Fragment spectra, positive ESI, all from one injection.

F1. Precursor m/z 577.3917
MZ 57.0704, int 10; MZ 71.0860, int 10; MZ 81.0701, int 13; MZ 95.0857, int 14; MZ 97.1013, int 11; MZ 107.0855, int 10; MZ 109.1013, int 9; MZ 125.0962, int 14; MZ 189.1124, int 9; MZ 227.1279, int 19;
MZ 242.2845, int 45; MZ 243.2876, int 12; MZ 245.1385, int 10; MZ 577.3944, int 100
C28H58NaO10+; most likely C28H58O10 as [M+Na]+. No structure assigned. Another ion of the same compound would help confirm this. (p = 0.88). Eluted at 311 s.
Fragment ions: 57.0704: C4H9+ | 71.0860: C5H11+ | 81.0701: C6H9+ | 95.0857: C7H11+ | 97.1013: C7H13+ | 107.0855: C8H11+ | 109.1013: C8H13+ | 189.1124: C9H17O4+ | 227.1279: C12H19O4+ | 245.1385: C12H21O5+ | 577.3944: C28H58NaO10+ (precursor)

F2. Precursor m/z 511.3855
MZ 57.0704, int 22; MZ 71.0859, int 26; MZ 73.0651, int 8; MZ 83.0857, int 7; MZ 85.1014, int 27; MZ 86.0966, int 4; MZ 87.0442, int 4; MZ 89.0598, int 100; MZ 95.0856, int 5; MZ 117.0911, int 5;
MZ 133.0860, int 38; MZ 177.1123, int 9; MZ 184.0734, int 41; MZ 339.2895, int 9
By mass alone: 95.0856 C7H11+, 89.0598 C4H9O2+, 85.1014 C6H13+, 83.0857 C6H11+, 73.0651 C4H9O+, 71.0859 C5H11+, 57.0704 C4H9+. Often a marker: 89.0598 (polyethylene glycol unit); isomers are possible. Formula: undetermined. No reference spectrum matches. Eluted at 311 s.

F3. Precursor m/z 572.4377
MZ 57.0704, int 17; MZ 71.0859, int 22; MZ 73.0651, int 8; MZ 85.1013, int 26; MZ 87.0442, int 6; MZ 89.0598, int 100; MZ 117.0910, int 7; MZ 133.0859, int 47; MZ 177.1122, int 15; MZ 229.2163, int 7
Tentatively CCCCCCCCCCOCCOCCOCCOCCOCCOCCOCCOCCOCCO or a related isomer (C28H58O10, [M+NH4]+). (p = 0.54). Eluted at 310 s.
Structure candidates for C28H58O10 [M+NH4]+, most likely first: CCCCCCCCCCOCCOCCOCCOCCOCCOCCOCCOCCOCCO (0.54) | CC(C)CCCCCCCOCCOCCOCCOCCOCCOCCOCCOCCOCCO (0.04) | none of these (0.42)
Fragment ions: 57.0704: C4H9+ | 71.0859: C5H11+ | 73.0651: C4H9O+ | 85.1013: C6H13+ | 87.0442: C4H7O2+ | 89.0598: C4H9O2+ | 117.0910: C6H13O2+ | 177.1122: C8H17O4+ | 229.2163: C14H29O2+

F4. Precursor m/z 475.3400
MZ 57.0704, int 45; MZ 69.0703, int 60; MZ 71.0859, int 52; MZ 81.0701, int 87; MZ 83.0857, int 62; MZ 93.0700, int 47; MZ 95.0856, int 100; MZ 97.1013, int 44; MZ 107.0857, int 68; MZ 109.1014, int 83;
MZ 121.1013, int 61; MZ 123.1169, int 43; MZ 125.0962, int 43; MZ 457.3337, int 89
Ion formula probably C29H47O5+. A better scan would help confirm this. (p = 0.90). Eluted at 315 s.
Fragment ions: 57.0704: C4H9+ | 69.0703: C5H9+ | 71.0859: C5H11+ | 81.0701: C6H9+ | 83.0857: C6H11+ | 93.0700: C7H9+ | 95.0856: C7H11+ | 97.1013: C7H13+ | 107.0857: C8H11+ | 109.1014: C8H13+ | 123.1169: C9H15+ | 457.3337: C29H45O4+ (loss of H2O)

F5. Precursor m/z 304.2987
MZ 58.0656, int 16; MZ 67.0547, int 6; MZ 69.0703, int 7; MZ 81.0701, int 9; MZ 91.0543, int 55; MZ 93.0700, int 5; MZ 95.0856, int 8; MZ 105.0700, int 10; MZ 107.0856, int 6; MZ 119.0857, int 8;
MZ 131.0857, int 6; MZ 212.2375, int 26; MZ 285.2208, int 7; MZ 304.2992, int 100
Ion formula probably C21H38N+. A better scan would help confirm this. (p = 0.77). Eluted at 317 s.
Fragment ions: 58.0656: C3H8N+ | 67.0547: C5H7+ | 69.0703: C5H9+ | 81.0701: C6H9+ | 91.0543: C7H7+ | 93.0700: C7H9+ | 95.0856: C7H11+ | 105.0700: C8H9+ | 107.0856: C8H11+ | 119.0857: C9H11+ | 131.0857: C10H11+ | 212.2375: C14H30N+ (loss of C7H8) | 304.2992: C21H38N+ (precursor)

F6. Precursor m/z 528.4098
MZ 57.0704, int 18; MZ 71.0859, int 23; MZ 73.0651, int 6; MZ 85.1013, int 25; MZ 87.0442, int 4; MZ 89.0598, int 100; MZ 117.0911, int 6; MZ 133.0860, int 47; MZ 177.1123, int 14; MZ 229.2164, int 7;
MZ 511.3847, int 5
[M+NH4]+ of C26H54O9; probably CCCCCCCCCCOCCOCCOCCOCCOCCOCCOCCOCCO or a near isomer. (p = 0.71). Eluted at 311 s.
Structure candidates for C26H54O9 [M+NH4]+, most likely first: CCCCCCCCCCOCCOCCOCCOCCOCCOCCOCCOCCO (0.71) | none of these (0.29)
Fragment ions: 57.0704: C4H9+ | 71.0859: C5H11+ | 73.0651: C4H9O+ | 85.1013: C6H13+ | 87.0442: C4H7O2+ | 89.0598: C4H9O2+ | 117.0911: C6H13O2+ | 177.1123: C8H17O4+ | 229.2164: C14H29O2+ | 511.3847: C26H55O9+ (loss of NH3)

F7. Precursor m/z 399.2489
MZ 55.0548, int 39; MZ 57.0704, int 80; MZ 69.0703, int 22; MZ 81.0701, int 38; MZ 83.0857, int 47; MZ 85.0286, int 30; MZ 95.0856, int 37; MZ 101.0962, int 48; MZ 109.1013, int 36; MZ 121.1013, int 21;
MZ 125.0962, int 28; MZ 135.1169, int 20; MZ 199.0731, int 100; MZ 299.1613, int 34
[M+H]+ of C18H39O7P; best candidate, uncertain: Tri(butoxyethyl)phosphate, CCCCOCCOP(=O)(OCCOCCCC)OCCOCCCC. A better scan would help confirm this. (p = 0.62). Eluted at 317 s.
Structure candidates for C18H39O7P [M+H]+, most likely first: Tri(butoxyethyl)phosphate, CCCCOCCOP(=O)(OCCOCCCC)OCCOCCCC (0.62) | tris[2-(2-methylpropoxy)ethyl] phosphate, CC(C)COCCOP(=O)(OCCOCC(C)C)OCCOCC(C)C (0.03) | tris(2-butan-2-yloxyethyl) phosphate, CCC(C)OCCOP(=O)(OCCOC(C)CC)OCCOC(C)CC (0.03) | none of these (0.32)
Fragment ions: 55.0548: C4H7+ | 57.0704: C4H9+ | 69.0703: C5H9+ | 81.0701: C6H9+ | 83.0857: C6H11+ | 85.0286: C4H5O2+ | 95.0856: C7H11+ | 101.0962: C6H13O+ | 109.1013: C8H13+ | 199.0731: C6H16O5P+ | 299.1613: C12H28O6P+

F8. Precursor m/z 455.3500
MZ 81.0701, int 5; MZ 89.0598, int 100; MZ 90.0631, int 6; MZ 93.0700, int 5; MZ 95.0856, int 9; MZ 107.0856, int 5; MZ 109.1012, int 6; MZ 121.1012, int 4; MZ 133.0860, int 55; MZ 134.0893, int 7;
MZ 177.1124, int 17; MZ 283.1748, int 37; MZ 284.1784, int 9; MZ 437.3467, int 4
Ion formula probably C30H47O3+. A better scan would help confirm this. (p = 0.81). Eluted at 317 s.
Fragment ions: 81.0701: C6H9+ | 93.0700: C7H9+ | 95.0856: C7H11+ | 107.0856: C8H11+ | 109.1012: C8H13+

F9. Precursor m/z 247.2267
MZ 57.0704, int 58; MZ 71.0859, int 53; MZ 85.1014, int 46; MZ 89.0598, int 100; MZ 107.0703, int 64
Tentatively 2-(2-decoxyethoxy)ethanol, CCCCCCCCCCOCCOCCO or a related isomer (C14H30O3, [M+H]+). Class: Organooxygen compounds. (p = 0.69). Eluted at 313 s.
Structure candidates for C14H30O3 [M+H]+, most likely first: 2-(2-decoxyethoxy)ethanol, CCCCCCCCCCOCCOCCO (0.69) | none of these (0.31)
Fragment ions: 57.0704: C4H9+ | 71.0859: C5H11+ | 85.1014: C6H13+ | 107.0703: C4H11O3+

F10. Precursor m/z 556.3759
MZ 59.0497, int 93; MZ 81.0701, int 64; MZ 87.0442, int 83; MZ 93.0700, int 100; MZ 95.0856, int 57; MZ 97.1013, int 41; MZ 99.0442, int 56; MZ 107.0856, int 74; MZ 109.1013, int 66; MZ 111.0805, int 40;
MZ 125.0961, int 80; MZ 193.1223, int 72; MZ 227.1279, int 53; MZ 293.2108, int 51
Tentative formulas, best first: C30H55NO6P+ (100% of fragment height). Top candidate: [M+H]+ of C30H54NO6P. Under C30H55NO6P+: fragments: 293.2108 C18H29O3+, 193.1223 C12H17O2+, 111.0805 C7H11O+, 109.1013 C8H13+, 107.0856 C8H11+, 99.0442 C5H7O2+, 97.1013 C7H13+, 95.0856 C7H11+, 93.0700 C7H9+, 87.0442 C4H7O2+, 81.0701 C6H9+, 59.0497 C3H7O+. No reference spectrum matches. Eluted at 314 s.

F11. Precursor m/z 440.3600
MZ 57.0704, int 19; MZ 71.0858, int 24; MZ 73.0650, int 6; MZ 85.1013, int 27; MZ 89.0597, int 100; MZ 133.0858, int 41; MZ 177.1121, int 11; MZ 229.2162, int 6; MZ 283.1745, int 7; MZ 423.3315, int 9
Tentatively CCCCCCCCCCOCCOCCOCCOCCOCCOCCO or a related isomer (C22H46O7, [M+NH4]+). (p = 0.64). Eluted at 310 s.
Structure candidates for C22H46O7 [M+NH4]+, most likely first: CCCCCCCCCCOCCOCCOCCOCCOCCOCCO (0.64) | CC(C)CCCCCCCOCCOCCOCCOCCOCCOCCO (0.06) | none of these (0.30)
Fragment ions: 57.0704: C4H9+ | 71.0858: C5H11+ | 73.0650: C4H9O+ | 85.1013: C6H13+ | 89.0597: C4H9O2+ | 177.1121: C8H17O4+ | 229.2162: C14H29O2+ | 283.1745: C12H27O7+ | 423.3315: C22H47O7+ (loss of NH3)

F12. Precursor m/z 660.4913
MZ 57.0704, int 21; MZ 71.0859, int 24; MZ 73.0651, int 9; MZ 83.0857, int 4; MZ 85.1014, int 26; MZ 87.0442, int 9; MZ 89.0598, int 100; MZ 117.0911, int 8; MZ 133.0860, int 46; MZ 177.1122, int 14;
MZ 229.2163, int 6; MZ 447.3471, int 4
Tentatively CCCCCCCCCCOCCOCCOCCOCCOCCOCCOCCOCCOCCOCCOCCO or a related isomer (C32H66O12, [M+NH4]+). (p = 0.60). Eluted at 310 s.
Structure candidates for C32H66O12 [M+NH4]+, most likely first: CCCCCCCCCCOCCOCCOCCOCCOCCOCCOCCOCCOCCOCCOCCO (0.60) | none of these (0.40)
Fragment ions: 57.0704: C4H9+ | 71.0859: C5H11+ | 73.0651: C4H9O+ | 83.0857: C6H11+ | 85.1014: C6H13+ | 87.0442: C4H7O2+ | 89.0598: C4H9O2+ | 117.0911: C6H13O2+ | 177.1122: C8H17O4+ | 229.2163: C14H29O2+

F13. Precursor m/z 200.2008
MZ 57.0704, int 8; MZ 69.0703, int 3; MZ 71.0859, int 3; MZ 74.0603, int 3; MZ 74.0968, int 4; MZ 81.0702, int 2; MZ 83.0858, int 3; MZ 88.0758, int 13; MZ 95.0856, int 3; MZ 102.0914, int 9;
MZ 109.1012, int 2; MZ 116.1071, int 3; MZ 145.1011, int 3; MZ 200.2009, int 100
[M+H]+ of C12H25NO; probably Dodecanamide, CCCCCCCCCCCC(N)=O or a near isomer. (p = 0.73). Eluted at 306 s.
Structure candidates for C12H25NO [M+H]+, most likely first: Dodecanamide, CCCCCCCCCCCC(N)=O (0.73) | none of these (0.27)
Fragment ions: 57.0704: C4H9+ | 69.0703: C5H9+ | 71.0859: C5H11+ | 74.0603: C3H8NO+ | 74.0968: C4H12N+ | 81.0702: C6H9+ | 83.0858: C6H11+ | 88.0758: C4H10NO+ | 95.0856: C7H11+ | 102.0914: C5H12NO+ (loss of C7H14) | 109.1012: C8H13+ (loss of C4H13NO) | 116.1071: C6H14NO+ (loss of C6H12) | 200.2009: C12H26NO+ (precursor)

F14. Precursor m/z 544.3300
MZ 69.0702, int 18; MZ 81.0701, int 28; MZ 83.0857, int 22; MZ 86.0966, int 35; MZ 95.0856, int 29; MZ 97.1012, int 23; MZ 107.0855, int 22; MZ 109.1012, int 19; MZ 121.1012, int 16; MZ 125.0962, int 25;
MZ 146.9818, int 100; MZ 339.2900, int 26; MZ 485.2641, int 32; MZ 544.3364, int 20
By mass alone: 109.1012 C8H13+, 107.0855 C8H11+, 97.1012 C7H13+, 95.0856 C7H11+, 86.0966 C5H12N+, 83.0857 C6H11+, 81.0701 C6H9+, 69.0702 C5H9+. Formula: undetermined. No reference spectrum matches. Eluted at 309 s.

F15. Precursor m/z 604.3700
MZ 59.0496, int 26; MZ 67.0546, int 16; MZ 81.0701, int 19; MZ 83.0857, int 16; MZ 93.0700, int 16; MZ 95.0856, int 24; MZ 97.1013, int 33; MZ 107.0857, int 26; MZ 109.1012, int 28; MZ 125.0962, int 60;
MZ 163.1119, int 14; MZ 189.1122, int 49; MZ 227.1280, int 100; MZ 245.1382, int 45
Ion formula probably C30H54NO11+. Eluted at 308 s.
Fragment ions: 59.0496: C3H7O+ | 67.0546: C5H7+ | 81.0701: C6H9+ | 83.0857: C6H11+ | 93.0700: C7H9+ | 95.0856: C7H11+ | 97.1013: C7H13+ | 107.0857: C8H11+ | 109.1012: C8H13+ | 163.1119: C11H15O+ | 189.1122: C9H17O4+ | 227.1280: C12H19O4+ | 245.1382: C12H21O5+

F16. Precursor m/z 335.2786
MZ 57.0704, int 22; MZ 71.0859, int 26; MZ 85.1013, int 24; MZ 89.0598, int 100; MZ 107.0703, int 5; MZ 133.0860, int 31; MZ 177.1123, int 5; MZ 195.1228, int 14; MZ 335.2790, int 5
Tentatively 2-[2-[2-(2-decoxyethoxy)ethoxy]ethoxy]ethanol, CCCCCCCCCCOCCOCCOCCOCCO or a related isomer (C18H38O5, [M+H]+). Class: Organooxygen compounds. (p = 0.70). Eluted at 312 s.
Structure candidates for C18H38O5 [M+H]+, most likely first: 2-[2-[2-(2-decoxyethoxy)ethoxy]ethoxy]ethanol, CCCCCCCCCCOCCOCCOCCOCCO (0.70) | none of these (0.30)
Fragment ions: 57.0704: C4H9+ | 71.0859: C5H11+ | 85.1013: C6H13+ | 107.0703: C4H11O3+ | 195.1228: C8H19O5+ | 335.2790: C18H39O5+ (precursor)

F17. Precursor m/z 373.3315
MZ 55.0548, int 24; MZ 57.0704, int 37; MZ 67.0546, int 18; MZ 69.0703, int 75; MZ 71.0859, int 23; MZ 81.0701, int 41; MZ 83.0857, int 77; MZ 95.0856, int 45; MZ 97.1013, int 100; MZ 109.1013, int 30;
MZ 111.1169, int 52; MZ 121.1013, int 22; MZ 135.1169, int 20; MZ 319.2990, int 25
Tentatively 11,14-dihydroxydocosanoic acid, CCCCCCCCC(O)CCC(O)CCCCCCCCCC(=O)O or a related isomer (C22H44O4, [M+H]+). (p = 0.51). Eluted at 318 s.
Fragment ions: 55.0548: C4H7+ | 57.0704: C4H9+ | 67.0546: C5H7+ | 69.0703: C5H9+ | 71.0859: C5H11+ | 81.0701: C6H9+ | 83.0857: C6H11+ | 95.0856: C7H11+ | 97.1013: C7H13+ | 109.1013: C8H13+ | 111.1169: C8H15+ | 319.2990: C22H39O+ (loss of 3 H2O)

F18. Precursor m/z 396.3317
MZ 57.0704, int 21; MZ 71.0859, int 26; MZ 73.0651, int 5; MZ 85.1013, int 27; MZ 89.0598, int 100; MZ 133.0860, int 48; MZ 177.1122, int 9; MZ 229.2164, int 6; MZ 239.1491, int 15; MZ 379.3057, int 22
Tentatively 2-[2-[2-[2-(2-decoxyethoxy)ethoxy]ethoxy]ethoxy]ethanol, CCCCCCCCCCOCCOCCOCCOCCOCCO or a related isomer (C20H42O6, [M+NH4]+). (p = 0.53). Eluted at 312 s.
Structure candidates for C20H42O6 [M+NH4]+, most likely first: 2-[2-[2-[2-(2-decoxyethoxy)ethoxy]ethoxy]ethoxy]ethanol, CCCCCCCCCCOCCOCCOCCOCCOCCO (0.53) | CCCCC(C)CCCCOCCOCCOCCOCCOCCO (0.06) | CCCCCCC(C)CCOCCOCCOCCOCCOCCO (0.05) | CC(C)CCCCCCCOCCOCCOCCOCCOCCO (0.04) | CCCCCC(C)CCCOCCOCCOCCOCCOCCO (0.04) | none of these (0.28)
Fragment ions: 57.0704: C4H9+ | 71.0859: C5H11+ | 73.0651: C4H9O+ | 85.1013: C6H13+ | 89.0598: C4H9O2+ | 177.1122: C8H17O4+ | 239.1491: C10H23O6+ | 379.3057: C20H43O6+ (loss of NH3)

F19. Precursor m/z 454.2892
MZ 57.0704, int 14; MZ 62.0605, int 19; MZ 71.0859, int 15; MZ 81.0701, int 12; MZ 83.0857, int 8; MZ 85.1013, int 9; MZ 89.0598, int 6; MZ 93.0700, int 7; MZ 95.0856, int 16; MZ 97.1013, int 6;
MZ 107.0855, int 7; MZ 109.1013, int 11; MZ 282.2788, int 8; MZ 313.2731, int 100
A weak lead: LPE 16:0, C21H44NO7P, [M+H]+. (p = 0.64). Eluted at 307 s.
Fragment ions: 57.0704: C4H9+ | 62.0605: C2H8NO+ | 71.0859: C5H11+ | 81.0701: C6H9+ | 83.0857: C6H11+ | 85.1013: C6H13+ | 89.0598: C4H9O2+ | 93.0700: C7H9+ | 95.0856: C7H11+ | 97.1013: C7H13+ | 107.0855: C8H11+ | 109.1013: C8H13+ | 282.2788: C18H36NO+ | 313.2731: C19H37O3+

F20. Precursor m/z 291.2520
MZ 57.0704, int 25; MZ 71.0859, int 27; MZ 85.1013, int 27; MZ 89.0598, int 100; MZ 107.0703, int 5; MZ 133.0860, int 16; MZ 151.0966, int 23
Tentatively 2-[2-(2-decoxyethoxy)ethoxy]ethanol, CCCCCCCCCCOCCOCCOCCO or a related isomer (C16H34O4, [M+H]+). Class: Organooxygen compounds. (p = 0.54). Eluted at 312 s.
Structure candidates for C16H34O4 [M+H]+, most likely first: 2-[2-(2-decoxyethoxy)ethoxy]ethanol, CCCCCCCCCCOCCOCCOCCO (0.54) | 2-[2-(2-decan-2-yloxyethoxy)ethoxy]ethanol, CCCCCCCCC(C)OCCOCCOCCO (0.04) | none of these (0.42)
Fragment ions: 57.0704: C4H9+ | 71.0859: C5H11+ | 85.1013: C6H13+ | 107.0703: C4H11O3+ | 151.0966: C6H15O4+

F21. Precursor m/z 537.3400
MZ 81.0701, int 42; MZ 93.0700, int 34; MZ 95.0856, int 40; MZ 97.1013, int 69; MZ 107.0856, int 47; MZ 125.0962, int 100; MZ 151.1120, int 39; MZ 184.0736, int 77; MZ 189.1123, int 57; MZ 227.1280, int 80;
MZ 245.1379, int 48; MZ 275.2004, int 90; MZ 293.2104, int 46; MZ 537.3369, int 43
By mass alone: 107.0856 C8H11+, 97.1013 C7H13+, 95.0856 C7H11+, 93.0700 C7H9+, 81.0701 C6H9+. Tentative formulas, best first: C30H49O8+ (100% of fragment height). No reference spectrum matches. Eluted at 315 s.

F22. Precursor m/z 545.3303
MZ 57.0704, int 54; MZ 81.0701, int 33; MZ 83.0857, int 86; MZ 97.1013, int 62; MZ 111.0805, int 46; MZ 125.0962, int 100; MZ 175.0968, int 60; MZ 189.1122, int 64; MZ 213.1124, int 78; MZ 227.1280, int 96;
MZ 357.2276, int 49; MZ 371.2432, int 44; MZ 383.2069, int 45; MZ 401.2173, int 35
Ion formula probably C28H49O10+. Eluted at 316 s.
Fragment ions: 57.0704: C4H9+ | 81.0701: C6H9+ | 83.0857: C6H11+ | 97.1013: C7H13+ | 111.0805: C7H11O+ | 175.0968: C8H15O4+ | 189.1122: C9H17O4+ | 213.1124: C11H17O4+ | 227.1280: C12H19O4+ | 357.2276: C19H33O6+ | 371.2432: C20H35O6+ | 383.2069: C20H31O7+ | 401.2173: C20H33O8+

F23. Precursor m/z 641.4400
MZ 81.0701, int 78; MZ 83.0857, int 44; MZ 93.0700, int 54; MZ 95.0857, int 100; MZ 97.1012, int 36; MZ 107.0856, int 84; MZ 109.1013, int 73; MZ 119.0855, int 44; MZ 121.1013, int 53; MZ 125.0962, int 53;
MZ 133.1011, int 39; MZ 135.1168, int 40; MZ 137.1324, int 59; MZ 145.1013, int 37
Ion formula probably C39H61O7+. Another ion of the same compound would help confirm this. (p = 0.90). Eluted at 309 s.
Fragment ions: 81.0701: C6H9+ | 83.0857: C6H11+ | 93.0700: C7H9+ | 95.0857: C7H11+ | 97.1012: C7H13+ | 107.0856: C8H11+ | 109.1013: C8H13+ | 119.0855: C9H11+ | 137.1324: C10H17+ | 145.1013: C11H13+

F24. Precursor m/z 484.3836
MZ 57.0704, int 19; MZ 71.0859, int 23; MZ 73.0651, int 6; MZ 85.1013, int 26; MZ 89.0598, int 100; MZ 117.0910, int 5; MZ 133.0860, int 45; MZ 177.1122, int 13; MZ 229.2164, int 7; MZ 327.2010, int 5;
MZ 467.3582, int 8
Tentatively CCCCCCCCCCOCCOCCOCCOCCOCCOCCOCCO or a related isomer (C24H50O8, [M+NH4]+). (p = 0.68). Eluted at 311 s.
Structure candidates for C24H50O8 [M+NH4]+, most likely first: CCCCCCCCCCOCCOCCOCCOCCOCCOCCOCCO (0.68) | none of these (0.32)
Fragment ions: 57.0704: C4H9+ | 71.0859: C5H11+ | 73.0651: C4H9O+ | 85.1013: C6H13+ | 89.0598: C4H9O2+ | 117.0910: C6H13O2+ | 177.1122: C8H17O4+ | 229.2164: C14H29O2+ | 327.2010: C14H31O8+ | 467.3582: C24H51O8+ (loss of NH3)

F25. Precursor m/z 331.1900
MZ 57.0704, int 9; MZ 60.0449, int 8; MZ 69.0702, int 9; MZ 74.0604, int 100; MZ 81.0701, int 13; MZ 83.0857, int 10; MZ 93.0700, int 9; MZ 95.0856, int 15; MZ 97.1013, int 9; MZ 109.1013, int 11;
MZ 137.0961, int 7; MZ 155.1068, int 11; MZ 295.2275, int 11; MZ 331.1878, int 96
C18H28NaO4+; most likely C18H28O4 as [M+Na]+. No structure assigned. Eluted at 309 s.

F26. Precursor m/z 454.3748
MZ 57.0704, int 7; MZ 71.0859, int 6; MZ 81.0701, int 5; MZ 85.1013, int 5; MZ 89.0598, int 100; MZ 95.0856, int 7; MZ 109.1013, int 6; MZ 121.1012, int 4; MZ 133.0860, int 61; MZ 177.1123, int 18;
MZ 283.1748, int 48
Tentatively CCCCCCCCCCCOCCOCCOCCOCCOCCOCCO or a related isomer (C23H48O7, [M+NH4]+). (p = 0.63). Eluted at 319 s.
Structure candidates for C23H48O7 [M+NH4]+, most likely first: CCCCCCCCCCCOCCOCCOCCOCCOCCOCCO (0.63) | none of these (0.37)
Fragment ions: 57.0704: C4H9+ | 71.0859: C5H11+ | 81.0701: C6H9+ | 85.1013: C6H13+ | 89.0598: C4H9O2+ | 95.0856: C7H11+ | 109.1013: C8H13+ | 177.1123: C8H17O4+ | 283.1748: C12H27O7+

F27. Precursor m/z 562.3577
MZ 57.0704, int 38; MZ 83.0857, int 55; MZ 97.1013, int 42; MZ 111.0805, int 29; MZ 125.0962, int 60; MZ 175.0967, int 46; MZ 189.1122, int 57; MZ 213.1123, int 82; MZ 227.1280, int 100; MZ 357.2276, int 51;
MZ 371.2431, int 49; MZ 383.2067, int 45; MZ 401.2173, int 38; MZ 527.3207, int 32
Ion formula probably C28H52NO10+. Eluted at 315 s.
Fragment ions: 57.0704: C4H9+ | 83.0857: C6H11+ | 97.1013: C7H13+ | 111.0805: C7H11O+ | 175.0967: C8H15O4+ | 189.1122: C9H17O4+ | 213.1123: C11H17O4+ | 227.1280: C12H19O4+ | 357.2276: C19H33O6+ | 371.2431: C20H35O6+ | 401.2173: C20H33O8+ | 527.3207: C28H47O9+ (loss of H2O + NH3)

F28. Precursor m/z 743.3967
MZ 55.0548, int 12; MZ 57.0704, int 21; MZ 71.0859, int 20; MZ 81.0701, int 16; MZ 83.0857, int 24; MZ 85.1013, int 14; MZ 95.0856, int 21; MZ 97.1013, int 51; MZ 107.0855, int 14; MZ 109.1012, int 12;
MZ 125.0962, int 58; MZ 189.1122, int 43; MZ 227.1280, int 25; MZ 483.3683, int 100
A weak lead: PI 25:1;O2, C34H63O15P, [M+H]+. (p = 0.65). Eluted at 313 s.
Fragment ions: 55.0548: C4H7+ | 57.0704: C4H9+ | 71.0859: C5H11+ | 81.0701: C6H9+ | 83.0857: C6H11+ | 85.1013: C6H13+ | 95.0856: C7H11+ | 97.1013: C7H13+ | 107.0855: C8H11+ | 109.1012: C8H13+ | 189.1122: C9H17O4+ | 227.1280: C12H19O4+ | 483.3683: C28H51O6+

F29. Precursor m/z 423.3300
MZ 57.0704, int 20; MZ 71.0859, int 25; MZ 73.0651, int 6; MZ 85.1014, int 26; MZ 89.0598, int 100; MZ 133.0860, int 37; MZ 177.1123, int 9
Tentatively CCCCCCCCCCOCCOCCOCCOCCOCCOCCO or a related isomer (C22H46O7, [M+H]+). Class: Organooxygen compounds. (p = 0.60). Eluted at 312 s.
Structure candidates for C22H46O7 [M+H]+, most likely first: CCCCCCCCCCOCCOCCOCCOCCOCCOCCO (0.60) | none of these (0.40)
Fragment ions: 57.0704: C4H9+ | 71.0859: C5H11+ | 73.0651: C4H9O+ | 85.1014: C6H13+ | 89.0598: C4H9O2+ | 177.1123: C8H17O4+

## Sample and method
Sample origin: Homo sapiens
Acquired on: Q Exactive
Preparation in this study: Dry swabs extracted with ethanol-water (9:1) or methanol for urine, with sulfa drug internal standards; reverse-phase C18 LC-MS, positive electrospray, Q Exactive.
Clinical group: healthy
Method: C18 positive ESI, Q Exactive
Extract: ethanol-water (9:1)
Material: oral cavity
Study: Amerindians UrbanizationGradient
Keywords: feces, urine, skin, urban
Accession: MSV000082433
